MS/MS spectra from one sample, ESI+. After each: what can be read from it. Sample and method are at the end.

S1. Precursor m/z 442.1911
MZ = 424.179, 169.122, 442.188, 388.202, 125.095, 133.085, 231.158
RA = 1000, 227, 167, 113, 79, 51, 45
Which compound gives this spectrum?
Neutral losses: H2O to 424.179. Small ions: 169.122 C10H17O2+, 133.085 C6H13O3+, 125.095 C8H13O+. Retention 5.5 min.

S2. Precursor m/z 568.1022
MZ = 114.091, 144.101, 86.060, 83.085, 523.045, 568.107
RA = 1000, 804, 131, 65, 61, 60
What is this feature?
Small ions: 144.101 C7H14NO2+, 114.091 C6H12NO+, 86.060 C4H8NO+, 83.085 C6H11+. Retention 5.5 min.

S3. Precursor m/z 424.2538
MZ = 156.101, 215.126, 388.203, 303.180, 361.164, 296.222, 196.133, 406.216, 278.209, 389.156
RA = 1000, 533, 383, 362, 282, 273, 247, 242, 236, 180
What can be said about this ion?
Small ions: 156.101 C8H14NO2+. Retention 5.6 min.

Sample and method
Source given for the study: environmental samples
Acquired on: LTQ Orbitrap Elite
Setting: pier ocean water
Extract: PPL solid-phase extraction
Method: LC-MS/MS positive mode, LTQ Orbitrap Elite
Latitude and longitude as deposited: 32.58 N, 117.14 W
Material: seawater or river water
Site: Imperial Beach
Project: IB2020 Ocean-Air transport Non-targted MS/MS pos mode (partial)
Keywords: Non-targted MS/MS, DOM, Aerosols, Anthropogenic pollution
